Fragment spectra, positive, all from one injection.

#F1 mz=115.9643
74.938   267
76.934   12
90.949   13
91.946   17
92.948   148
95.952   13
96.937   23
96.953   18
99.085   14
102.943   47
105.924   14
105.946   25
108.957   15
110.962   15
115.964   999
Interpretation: Reads as inorganic or metal-containing ion. (p = 0.80). Eluted at 885 s.

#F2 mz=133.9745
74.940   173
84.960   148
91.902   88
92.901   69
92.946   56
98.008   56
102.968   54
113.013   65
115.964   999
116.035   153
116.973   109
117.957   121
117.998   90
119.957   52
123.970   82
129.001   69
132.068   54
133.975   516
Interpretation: Reads as inorganic or metal-containing ion. A better scan would help confirm this. (p = 0.78). Eluted at 885 s.

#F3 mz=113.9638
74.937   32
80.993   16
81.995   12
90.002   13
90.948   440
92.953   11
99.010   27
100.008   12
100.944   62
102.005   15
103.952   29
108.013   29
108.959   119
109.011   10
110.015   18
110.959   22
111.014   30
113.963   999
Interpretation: Reads as inorganic or metal-containing ion. (p = 0.80). Eluted at 885 s.

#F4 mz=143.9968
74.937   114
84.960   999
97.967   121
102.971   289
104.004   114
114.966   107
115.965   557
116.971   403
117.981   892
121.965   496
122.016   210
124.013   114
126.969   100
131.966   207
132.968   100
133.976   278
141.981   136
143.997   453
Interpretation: Reads as inorganic or metal-containing ion. (p = 0.80). Eluted at 886 s.

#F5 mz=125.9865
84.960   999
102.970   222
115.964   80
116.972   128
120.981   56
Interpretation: Reads as inorganic or metal-containing ion. (p = 0.80). Eluted at 886 s.

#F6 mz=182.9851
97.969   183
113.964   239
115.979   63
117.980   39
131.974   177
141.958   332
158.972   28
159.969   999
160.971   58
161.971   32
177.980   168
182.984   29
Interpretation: Reads as inorganic or metal-containing ion. (p = 0.80). Eluted at 887 s.

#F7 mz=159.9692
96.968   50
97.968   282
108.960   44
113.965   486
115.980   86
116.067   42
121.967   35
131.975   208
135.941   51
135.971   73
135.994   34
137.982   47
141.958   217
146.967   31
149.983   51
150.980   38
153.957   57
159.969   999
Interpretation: Reads as inorganic or metal-containing ion. (p = 0.80). Eluted at 887 s.

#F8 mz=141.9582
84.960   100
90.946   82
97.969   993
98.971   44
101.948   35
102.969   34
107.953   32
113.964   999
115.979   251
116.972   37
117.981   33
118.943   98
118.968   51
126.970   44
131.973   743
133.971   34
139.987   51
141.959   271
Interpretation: Reads as inorganic or metal-containing ion. (p = 0.80). Eluted at 887 s.

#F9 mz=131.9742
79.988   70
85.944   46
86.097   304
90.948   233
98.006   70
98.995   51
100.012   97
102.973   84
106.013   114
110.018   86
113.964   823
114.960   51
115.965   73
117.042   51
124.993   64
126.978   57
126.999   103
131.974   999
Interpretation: Reads as inorganic or metal-containing ion. (p = 0.80). Eluted at 890 s.

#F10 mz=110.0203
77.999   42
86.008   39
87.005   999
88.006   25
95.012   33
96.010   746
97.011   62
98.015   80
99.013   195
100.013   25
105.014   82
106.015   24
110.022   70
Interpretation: Probably not a sample metabolite as such: magnesium adduct ion, MgC2H4N3O+. A better scan would help confirm this. (p = 0.89). Eluted at 890 s.

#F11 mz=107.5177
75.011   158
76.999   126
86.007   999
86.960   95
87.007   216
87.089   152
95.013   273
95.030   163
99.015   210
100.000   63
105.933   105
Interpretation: Unknown. Eluted at 892 s.

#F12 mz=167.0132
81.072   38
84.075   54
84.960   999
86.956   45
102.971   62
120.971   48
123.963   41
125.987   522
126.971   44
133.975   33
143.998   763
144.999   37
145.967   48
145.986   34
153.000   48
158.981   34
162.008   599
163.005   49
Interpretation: Reads as inorganic or metal-containing ion. (p = 0.80). Eluted at 893 s.

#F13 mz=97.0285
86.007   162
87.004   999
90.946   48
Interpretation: The ion is C5H5O2+. A better scan would help confirm this. Much of the strong signal is not assigned to this ion. Eluted at 894 s.

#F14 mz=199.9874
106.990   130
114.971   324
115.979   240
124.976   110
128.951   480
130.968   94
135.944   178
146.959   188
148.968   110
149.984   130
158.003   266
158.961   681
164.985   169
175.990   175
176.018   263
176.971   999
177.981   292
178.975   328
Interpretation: Reads as inorganic or metal-containing ion. A better scan would help confirm this. (p = 0.77). Eluted at 896 s.

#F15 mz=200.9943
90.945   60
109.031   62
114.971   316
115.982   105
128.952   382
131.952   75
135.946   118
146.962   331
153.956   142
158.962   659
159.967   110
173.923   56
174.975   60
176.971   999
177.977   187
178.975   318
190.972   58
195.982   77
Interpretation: Reads as inorganic or metal-containing ion. (p = 0.80). Eluted at 897 s.

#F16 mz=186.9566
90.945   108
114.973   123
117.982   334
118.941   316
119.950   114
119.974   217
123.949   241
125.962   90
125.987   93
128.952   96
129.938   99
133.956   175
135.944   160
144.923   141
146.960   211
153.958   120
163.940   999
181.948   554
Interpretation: Reads as inorganic or metal-containing ion. A better scan would help confirm this. (p = 0.78). Eluted at 901 s.

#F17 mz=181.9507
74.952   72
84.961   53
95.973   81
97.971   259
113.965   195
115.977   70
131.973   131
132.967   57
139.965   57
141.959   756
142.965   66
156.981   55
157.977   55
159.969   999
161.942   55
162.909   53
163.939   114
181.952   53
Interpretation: Reads as inorganic or metal-containing ion. (p = 0.80). Eluted at 901 s.

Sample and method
Source: Mus musculus
Instrument: maXis
Study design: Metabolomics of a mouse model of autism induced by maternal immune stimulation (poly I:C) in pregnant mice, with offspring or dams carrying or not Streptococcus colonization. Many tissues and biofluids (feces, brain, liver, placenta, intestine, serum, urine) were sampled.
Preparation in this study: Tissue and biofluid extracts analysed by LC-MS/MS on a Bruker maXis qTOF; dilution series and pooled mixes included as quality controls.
Material: cecum
Treatment: saline, Streptococcus
Study: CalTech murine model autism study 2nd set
